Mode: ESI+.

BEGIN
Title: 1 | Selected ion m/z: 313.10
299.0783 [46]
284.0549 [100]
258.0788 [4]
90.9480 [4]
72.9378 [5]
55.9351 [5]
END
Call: Likely iron adduct ion: FeC10H27NO4S+. Confidence 0.75. Retention time: 3.8 min.

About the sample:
Organism: Euphorbiaceae
Mass spectrometer: Q-Exactive Plus
Preparation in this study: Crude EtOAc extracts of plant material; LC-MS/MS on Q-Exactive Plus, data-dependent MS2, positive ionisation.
Setting: New Caledonia
Extract: ethyl acetate
Material: plant crude extract
Method: Q-Exactive Plus, ddMS2, positive mode
Project: New Caledonian Euphorbiaceae part2
Accession: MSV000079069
